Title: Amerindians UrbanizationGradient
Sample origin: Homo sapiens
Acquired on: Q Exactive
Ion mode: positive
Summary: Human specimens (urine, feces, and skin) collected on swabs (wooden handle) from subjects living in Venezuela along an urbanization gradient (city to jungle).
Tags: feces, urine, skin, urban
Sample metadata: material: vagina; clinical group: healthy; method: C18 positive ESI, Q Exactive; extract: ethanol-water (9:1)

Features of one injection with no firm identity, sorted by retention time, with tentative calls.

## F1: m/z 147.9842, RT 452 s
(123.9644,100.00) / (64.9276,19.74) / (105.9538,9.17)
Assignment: Reads as inorganic or metal-containing ion. (p = 0.80)

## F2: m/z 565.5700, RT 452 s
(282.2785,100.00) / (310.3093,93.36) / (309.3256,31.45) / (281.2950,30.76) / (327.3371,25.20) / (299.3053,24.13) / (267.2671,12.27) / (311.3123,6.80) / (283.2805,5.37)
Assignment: Likely N-[2-(hexadecanoylamino)ethyl]octadecanamide, CCCCCCCCCCCCCCCCCC(=O)NCCNC(=O)CCCCCCCCCCCCCCC or a close isomer (C36H72N2O2, [M+H]+). (p = 0.73).
Fragment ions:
  m/z 267.2671 C18H35O+
  m/z 281.2950 C18H37N2+
  m/z 282.2785 C18H36NO+
  m/z 299.3053 C18H39N2O+
  m/z 309.3256 C20H41N2+
  m/z 310.3093 C20H40NO+
  m/z 327.3371 C20H43N2O+
Possible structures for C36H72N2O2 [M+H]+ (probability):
  N-[2-(hexadecanoylamino)ethyl]octadecanamide, CCCCCCCCCCCCCCCCCC(=O)NCCNC(=O)CCCCCCCCCCCCCCC: 73%
  other: 27%

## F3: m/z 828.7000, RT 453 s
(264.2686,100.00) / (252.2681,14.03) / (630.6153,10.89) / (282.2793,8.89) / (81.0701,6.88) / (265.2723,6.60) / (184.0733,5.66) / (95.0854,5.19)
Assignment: Small ions: 95.0854 C7H11+, 81.0701 C6H9+. Formula: undetermined. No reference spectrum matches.

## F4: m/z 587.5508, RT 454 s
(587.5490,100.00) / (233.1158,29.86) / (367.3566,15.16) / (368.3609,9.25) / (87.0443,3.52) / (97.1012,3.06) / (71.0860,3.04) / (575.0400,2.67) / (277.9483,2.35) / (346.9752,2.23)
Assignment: Small ions: 97.1012 C7H13+, 87.0443 C4H7O2+, 71.0860 C5H11+. Formula: undetermined. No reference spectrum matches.

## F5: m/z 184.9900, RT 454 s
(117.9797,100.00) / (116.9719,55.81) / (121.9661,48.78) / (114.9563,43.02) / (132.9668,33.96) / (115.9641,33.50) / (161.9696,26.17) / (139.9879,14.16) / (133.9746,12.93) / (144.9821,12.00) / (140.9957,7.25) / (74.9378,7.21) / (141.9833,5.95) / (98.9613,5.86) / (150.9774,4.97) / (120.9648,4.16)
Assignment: Reads as inorganic or metal-containing ion. (p = 0.80)

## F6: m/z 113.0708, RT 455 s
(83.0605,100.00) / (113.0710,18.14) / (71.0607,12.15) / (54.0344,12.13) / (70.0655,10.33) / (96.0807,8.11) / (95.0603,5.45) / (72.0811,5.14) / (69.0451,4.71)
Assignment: C5H9N2O+; most likely C5H8N2O as [M+H]+. No structure assigned. (p = 0.77).
Fragment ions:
  m/z 54.0344 C3H4N+ loss of C2H5NO
  m/z 69.0451 C3H5N2+ loss of C2H4O
  m/z 70.0655 C4H8N+ loss of HNCO
  m/z 71.0607 C3H7N2+ loss of C2H2O
  m/z 83.0605 C4H7N2+ loss of CH2O
  m/z 95.0603 C5H7N2+ loss of H2O
  m/z 113.0710 C5H9N2O+ precursor

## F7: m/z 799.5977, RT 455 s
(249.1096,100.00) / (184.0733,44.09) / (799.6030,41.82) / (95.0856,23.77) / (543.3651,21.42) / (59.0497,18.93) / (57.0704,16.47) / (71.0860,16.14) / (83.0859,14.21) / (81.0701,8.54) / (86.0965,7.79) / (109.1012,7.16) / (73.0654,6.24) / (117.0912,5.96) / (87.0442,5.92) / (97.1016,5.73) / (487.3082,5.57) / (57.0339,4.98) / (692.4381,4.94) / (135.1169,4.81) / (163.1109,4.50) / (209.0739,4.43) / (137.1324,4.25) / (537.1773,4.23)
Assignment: Small ions: 117.0912 C6H13O2+, 109.1012 C8H13+, 97.1016 C7H13+, 95.0856 C7H11+, 87.0442 C4H7O2+, 86.0965 C5H12N+, 83.0859 C6H11+, 81.0701 C6H9+, 73.0654 C4H9O+, 71.0860 C5H11+, 59.0497 C3H7O+, 57.0704 C4H9+. Formula: undetermined. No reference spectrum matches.

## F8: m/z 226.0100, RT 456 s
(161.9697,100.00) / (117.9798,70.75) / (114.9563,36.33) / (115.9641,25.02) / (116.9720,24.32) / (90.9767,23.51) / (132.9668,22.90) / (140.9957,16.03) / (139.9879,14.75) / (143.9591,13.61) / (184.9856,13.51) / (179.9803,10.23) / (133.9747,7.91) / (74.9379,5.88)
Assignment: Reads as inorganic or metal-containing ion. (p = 0.80)

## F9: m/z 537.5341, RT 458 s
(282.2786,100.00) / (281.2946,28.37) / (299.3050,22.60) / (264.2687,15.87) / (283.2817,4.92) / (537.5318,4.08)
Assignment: Tentative composition C34H69N2O2+. (p = 0.63).
Fragment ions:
  m/z 264.2687 C18H34N+
  m/z 281.2946 C18H37N2+
  m/z 282.2786 C18H36NO+
  m/z 299.3050 C18H39N2O+
  m/z 537.5318 C34H69N2O2+ precursor
Possible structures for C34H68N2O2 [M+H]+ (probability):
  N-[2-(hexadecanoylamino)ethyl]hexadecanamide, CCCCCCCCCCCCCCCC(=O)NCCNC(=O)CCCCCCCCCCCCCCC: 27%
  N-(2-aminoethyl)-N-hexadecanoylhexadecanamide, CCCCCCCCCCCCCCCC(=O)N(CCN)C(=O)CCCCCCCCCCCCCCC: 4%
  other: 69%

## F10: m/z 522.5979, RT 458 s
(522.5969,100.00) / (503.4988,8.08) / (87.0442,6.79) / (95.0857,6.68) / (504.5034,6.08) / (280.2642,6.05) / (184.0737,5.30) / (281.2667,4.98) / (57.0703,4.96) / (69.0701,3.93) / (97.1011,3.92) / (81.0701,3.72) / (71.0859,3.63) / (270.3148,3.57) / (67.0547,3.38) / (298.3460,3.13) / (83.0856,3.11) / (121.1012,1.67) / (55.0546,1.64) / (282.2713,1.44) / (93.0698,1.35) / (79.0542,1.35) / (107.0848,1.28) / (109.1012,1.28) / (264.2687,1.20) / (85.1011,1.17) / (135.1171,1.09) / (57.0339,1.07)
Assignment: Small ions: 135.1171 C10H15+, 109.1012 C8H13+, 107.0848 C8H11+, 97.1011 C7H13+, 95.0857 C7H11+, 93.0698 C7H9+, 87.0442 C4H7O2+, 85.1011 C6H13+, 83.0856 C6H11+, 81.0701 C6H9+, 79.0542 C6H7+, 71.0859 C5H11+, 69.0701 C5H9+, 67.0547 C5H7+, 57.0703 C4H9+, 57.0339 C3H5O+, 55.0546 C4H7+. Formula: undetermined. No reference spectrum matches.

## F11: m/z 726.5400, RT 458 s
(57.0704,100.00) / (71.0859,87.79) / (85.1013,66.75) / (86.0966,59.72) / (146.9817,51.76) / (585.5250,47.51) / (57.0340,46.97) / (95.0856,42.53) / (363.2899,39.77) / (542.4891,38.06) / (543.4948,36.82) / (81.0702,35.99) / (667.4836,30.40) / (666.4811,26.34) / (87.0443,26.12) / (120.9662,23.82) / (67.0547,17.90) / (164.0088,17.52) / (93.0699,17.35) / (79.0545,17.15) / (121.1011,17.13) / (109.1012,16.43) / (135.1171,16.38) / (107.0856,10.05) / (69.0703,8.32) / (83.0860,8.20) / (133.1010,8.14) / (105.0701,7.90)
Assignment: Tentative composition C41H77NO7P+. (p = 0.50).
Fragment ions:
  m/z 57.0340 C3H5O+
  m/z 57.0704 C4H9+
  m/z 67.0547 C5H7+
  m/z 69.0703 C5H9+
  m/z 71.0859 C5H11+
  m/z 79.0545 C6H7+
  m/z 81.0702 C6H9+
  m/z 83.0860 C6H11+
  m/z 85.1013 C6H13+
  m/z 86.0966 C5H12N+
  m/z 87.0443 C4H7O2+
  m/z 93.0699 C7H9+
  m/z 95.0856 C7H11+
  m/z 105.0701 C8H9+
  m/z 107.0856 C8H11+
  m/z 109.1012 C8H13+
  m/z 135.1171 C10H15+
  m/z 363.2899 C23H39O3+
  m/z 543.4948 C40H63+
  m/z 585.5250 C39H69O3+

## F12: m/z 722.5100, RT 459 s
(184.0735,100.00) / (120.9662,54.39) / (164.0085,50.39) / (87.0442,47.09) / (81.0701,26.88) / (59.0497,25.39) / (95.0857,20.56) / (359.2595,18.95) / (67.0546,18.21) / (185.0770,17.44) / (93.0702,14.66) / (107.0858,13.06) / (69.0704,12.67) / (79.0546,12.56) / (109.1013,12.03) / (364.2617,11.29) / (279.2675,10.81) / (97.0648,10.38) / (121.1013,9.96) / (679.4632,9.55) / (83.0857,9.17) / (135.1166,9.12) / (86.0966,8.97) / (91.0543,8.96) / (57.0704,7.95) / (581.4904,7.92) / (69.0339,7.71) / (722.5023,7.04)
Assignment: Tentative composition C39H74NNaO7P+. Likely class: Glycerophospholipids. (p = 0.84).
Fragment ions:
  m/z 57.0704 C4H9+
  m/z 59.0497 C3H7O+
  m/z 67.0546 C5H7+
  m/z 69.0339 C4H5O+
  m/z 69.0704 C5H9+
  m/z 79.0546 C6H7+
  m/z 81.0701 C6H9+
  m/z 83.0857 C6H11+
  m/z 86.0966 C5H12N+
  m/z 87.0442 C4H7O2+
  m/z 91.0543 C7H7+
  m/z 93.0702 C7H9+
  m/z 95.0857 C7H11+
  m/z 97.0648 C6H9O+
  m/z 107.0858 C8H11+
  m/z 109.1013 C8H13+
  m/z 135.1166 C10H15+
  m/z 164.0085 C2H8NNaO4P+
  m/z 359.2595 C23H35O3+
  m/z 581.4904 C37H66NaO3+
  m/z 722.5023 C39H74NNaO7P+ precursor

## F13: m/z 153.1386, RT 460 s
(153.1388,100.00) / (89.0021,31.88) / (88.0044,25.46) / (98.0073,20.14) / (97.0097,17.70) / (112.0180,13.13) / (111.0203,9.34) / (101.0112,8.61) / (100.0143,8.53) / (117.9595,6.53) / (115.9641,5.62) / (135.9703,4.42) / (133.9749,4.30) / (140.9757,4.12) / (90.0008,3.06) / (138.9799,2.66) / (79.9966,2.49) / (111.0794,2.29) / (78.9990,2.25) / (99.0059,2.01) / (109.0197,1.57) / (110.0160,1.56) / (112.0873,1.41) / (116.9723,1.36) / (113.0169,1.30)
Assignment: Composition C9H17N2+; not identified further. This scan alone may not settle the call. Much of the strong signal is not assigned to this ion.

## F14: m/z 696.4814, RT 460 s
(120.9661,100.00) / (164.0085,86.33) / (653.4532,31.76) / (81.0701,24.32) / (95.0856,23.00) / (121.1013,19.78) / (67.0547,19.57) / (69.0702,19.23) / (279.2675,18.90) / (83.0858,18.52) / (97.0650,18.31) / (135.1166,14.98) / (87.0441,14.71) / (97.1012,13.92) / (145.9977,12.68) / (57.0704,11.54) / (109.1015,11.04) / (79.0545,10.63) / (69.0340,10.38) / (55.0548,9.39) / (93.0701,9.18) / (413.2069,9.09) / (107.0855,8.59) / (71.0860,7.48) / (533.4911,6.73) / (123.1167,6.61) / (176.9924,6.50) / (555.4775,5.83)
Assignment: Small ions: 135.1166 C10H15+, 123.1167 C9H15+, 109.1015 C8H13+, 107.0855 C8H11+, 97.1012 C7H13+, 97.0650 C6H9O+, 95.0856 C7H11+, 93.0701 C7H9+, 87.0441 C4H7O2+, 83.0858 C6H11+, 81.0701 C6H9+, 79.0545 C6H7+, 71.0860 C5H11+, 69.0702 C5H9+, 69.0340 C4H5O+, 67.0547 C5H7+, 57.0704 C4H9+, 55.0548 C4H7+. Formula: undetermined. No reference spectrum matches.

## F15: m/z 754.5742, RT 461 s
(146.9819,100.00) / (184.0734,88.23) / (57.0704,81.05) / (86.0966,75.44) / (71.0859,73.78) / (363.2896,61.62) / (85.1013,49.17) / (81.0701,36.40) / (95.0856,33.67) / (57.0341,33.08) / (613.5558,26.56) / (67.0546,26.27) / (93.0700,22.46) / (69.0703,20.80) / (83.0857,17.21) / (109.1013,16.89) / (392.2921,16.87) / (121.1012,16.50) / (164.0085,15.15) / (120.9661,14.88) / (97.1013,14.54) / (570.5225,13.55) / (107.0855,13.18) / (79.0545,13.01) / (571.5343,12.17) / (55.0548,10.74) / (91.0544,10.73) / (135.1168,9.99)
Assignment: Tentative composition C43H81NO7P+. Likely class: Glycerophospholipids. This scan alone may not settle the call. (p = 0.84).
Fragment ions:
  m/z 55.0548 C4H7+
  m/z 57.0341 C3H5O+
  m/z 57.0704 C4H9+
  m/z 67.0546 C5H7+
  m/z 69.0703 C5H9+
  m/z 71.0859 C5H11+
  m/z 79.0545 C6H7+
  m/z 81.0701 C6H9+
  m/z 83.0857 C6H11+
  m/z 85.1013 C6H13+
  m/z 86.0966 C5H12N+
  m/z 91.0544 C7H7+
  m/z 93.0700 C7H9+
  m/z 95.0856 C7H11+
  m/z 97.1013 C7H13+
  m/z 107.0855 C8H11+
  m/z 109.1013 C8H13+
  m/z 135.1168 C10H15+
  m/z 184.0734 C5H15NO4P+
  m/z 363.2896 C23H39O3+
  m/z 392.2921 C20H43NO4P+
  m/z 613.5558 C41H73O3+
